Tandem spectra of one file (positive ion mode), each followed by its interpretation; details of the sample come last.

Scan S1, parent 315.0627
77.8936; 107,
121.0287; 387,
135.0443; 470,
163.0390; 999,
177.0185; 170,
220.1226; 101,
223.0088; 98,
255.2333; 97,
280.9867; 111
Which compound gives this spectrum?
Likely formula C14H15ClO6 ([M+H]+, ion C14H16ClO6+). A better scan would help confirm this.
Ranked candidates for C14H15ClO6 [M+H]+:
  CC(O)CC(O)Cc1cc2c(Cl)c(O)cc(O)c2c(=O)o1 (0.18)
  CC(O)CC(O)Cc1cc2cc(O)c(Cl)c(O)c2c(=O)o1 (in silico) (0.04)
  none of these (0.78)
Fragment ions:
  177.0185 C9H5O4+ loss of C5H11ClO2
  163.0390 C9H7O3+ loss of C5H9ClO3
  135.0443 C8H7O2+ loss of C6H9ClO4
  121.0287 C7H5O2+ loss of C7H11ClO4

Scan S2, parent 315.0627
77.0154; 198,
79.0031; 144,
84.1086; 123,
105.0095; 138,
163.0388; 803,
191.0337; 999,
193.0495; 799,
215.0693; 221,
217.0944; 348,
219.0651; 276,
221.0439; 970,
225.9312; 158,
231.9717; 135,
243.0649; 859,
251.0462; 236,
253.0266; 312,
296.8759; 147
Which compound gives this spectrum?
Probably not a sample metabolite as such: calcium adduct ion, CaC11H17NO7+.

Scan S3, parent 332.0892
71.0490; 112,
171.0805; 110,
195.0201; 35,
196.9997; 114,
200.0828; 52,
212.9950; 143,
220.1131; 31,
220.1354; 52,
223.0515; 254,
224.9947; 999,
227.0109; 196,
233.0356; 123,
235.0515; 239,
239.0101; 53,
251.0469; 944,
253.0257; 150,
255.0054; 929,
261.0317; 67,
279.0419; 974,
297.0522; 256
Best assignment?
Likely formula C14H15ClO6 ([M+NH4]+, ion C14H19ClNO6+).
Ranked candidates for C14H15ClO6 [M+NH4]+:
  CC(O)CC(O)Cc1cc2c(Cl)c(O)cc(O)c2c(=O)o1 (0.23)
  CC(O)CC(O)Cc1cc2cc(O)c(Cl)c(O)c2c(=O)o1 (in silico) (0.05)
  none of these (0.72)
Fragment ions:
  297.0522 C14H14ClO5+ loss of H2O + NH3
  279.0419 C14H12ClO4+ loss of 2 H2O + NH3
  261.0317 C14H10ClO3+ loss of H9NO3
  255.0054 C11H8ClO5+ loss of C3H11NO
  253.0257 C12H10ClO4+ loss of C2H9NO2
  251.0469 C13H12ClO3+ loss of CH7NO3
  239.0101 C11H8ClO4+ loss of C3H11NO2
  235.0515 C13H12ClO2+ loss of CH7NO4
  233.0356 C13H10ClO2+ loss of CH9NO4
  227.0109 C10H8ClO4+ loss of C4H11NO2
  223.0515 C12H12ClO2+ loss of C2H7NO4
  212.9950 C9H6ClO4+ loss of C5H13NO2
  200.0828 C10H15ClNO+ loss of C4H4O5
  196.9997 C9H6ClO3+ loss of C5H13NO3
  171.0805 C12H11O+ loss of C2H8ClNO5
  71.0490 C4H7O+

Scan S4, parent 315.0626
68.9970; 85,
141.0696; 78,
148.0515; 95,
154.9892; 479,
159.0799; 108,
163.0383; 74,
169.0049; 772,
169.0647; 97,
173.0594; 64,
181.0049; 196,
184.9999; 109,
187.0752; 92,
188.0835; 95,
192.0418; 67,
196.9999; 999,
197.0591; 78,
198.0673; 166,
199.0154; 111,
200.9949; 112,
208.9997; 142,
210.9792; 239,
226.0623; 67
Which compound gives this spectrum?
[M+H]+ of C14H15ClO6; a weak lead is CC(O)CC(O)Cc1cc2c(Cl)c(O)cc(O)c2c(=O)o1 or something close to it.
Ranked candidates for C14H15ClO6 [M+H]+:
  CC(O)CC(O)Cc1cc2c(Cl)c(O)cc(O)c2c(=O)o1 (0.22)
  CC(O)CC(O)Cc1cc2cc(O)c(Cl)c(O)c2c(=O)o1 (in silico) (0.04)
  none of these (0.74)
Fragment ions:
  210.9792 C9H4ClO4+ loss of C5H12O2
  208.9997 C10H6ClO3+ loss of C4H10O3
  200.9949 C8H6ClO4+ loss of C6H10O2
  199.0154 C9H8ClO3+ loss of C5H8O3
  198.0673 C13H10O2+•
  197.0591 C13H9O2+ loss of CH7ClO4
  196.9999 C9H6ClO3+ loss of C5H10O3
  187.0752 C12H11O2+ loss of C2H5ClO4
  184.9999 C8H6ClO3+ loss of C6H10O3
  181.0049 C9H6ClO2+ loss of C5H10O4
  173.0594 C11H9O2+ loss of C3H7ClO4
  169.0647 C12H9O+ loss of C2H7ClO5
  169.0049 C8H6ClO2+ loss of C6H10O4
  163.0383 C9H7O3+ loss of C5H9ClO3
  159.0799 C11H11O+ loss of C3H5ClO5
  154.9892 C7H4ClO2+ loss of C7H12O4
  141.0696 C11H9+ loss of C3H7ClO6
  68.9970 C3HO2+

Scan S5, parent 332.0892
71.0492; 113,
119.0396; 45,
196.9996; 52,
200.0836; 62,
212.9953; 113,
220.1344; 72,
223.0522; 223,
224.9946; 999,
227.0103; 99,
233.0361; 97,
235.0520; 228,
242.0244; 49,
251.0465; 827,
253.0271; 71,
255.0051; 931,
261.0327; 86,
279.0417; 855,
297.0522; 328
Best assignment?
Likely formula C14H15ClO6 ([M+NH4]+, ion C14H19ClNO6+).
Ranked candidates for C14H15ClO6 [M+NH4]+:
  CC(O)CC(O)Cc1cc2c(Cl)c(O)cc(O)c2c(=O)o1 (0.18)
  none of these (0.82)
Fragment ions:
  297.0522 C14H14ClO5+ loss of H2O + NH3
  279.0417 C14H12ClO4+ loss of 2 H2O + NH3
  255.0051 C11H8ClO5+ loss of C3H11NO
  251.0465 C13H12ClO3+ loss of CH7NO3
  235.0520 C13H12ClO2+ loss of CH7NO4
  233.0361 C13H10ClO2+ loss of CH9NO4
  227.0103 C10H8ClO4+ loss of C4H11NO2
  223.0522 C12H12ClO2+ loss of C2H7NO4
  212.9953 C9H6ClO4+ loss of C5H13NO2
  200.0836 C10H15ClNO+ loss of C4H4O5
  196.9996 C9H6ClO3+ loss of C5H13NO3
  71.0492 C4H7O+

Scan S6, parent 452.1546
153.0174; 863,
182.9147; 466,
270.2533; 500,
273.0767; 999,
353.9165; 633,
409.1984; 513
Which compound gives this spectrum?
Tentative composition C21H26NO10+. Some main peaks are unassigned, so the spectrum may be mixed.

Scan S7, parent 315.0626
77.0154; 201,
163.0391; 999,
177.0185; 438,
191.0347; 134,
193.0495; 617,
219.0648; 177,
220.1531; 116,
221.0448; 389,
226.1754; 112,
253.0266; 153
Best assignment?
Probably not a sample metabolite as such: calcium adduct ion, CaC11H17NO7+.

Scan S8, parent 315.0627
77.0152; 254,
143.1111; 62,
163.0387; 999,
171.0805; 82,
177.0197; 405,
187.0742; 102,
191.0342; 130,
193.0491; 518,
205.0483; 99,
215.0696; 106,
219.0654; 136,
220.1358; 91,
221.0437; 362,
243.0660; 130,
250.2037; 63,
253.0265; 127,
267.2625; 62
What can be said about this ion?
Probably not a sample metabolite as such: calcium adduct ion, CaC11H17NO7+.
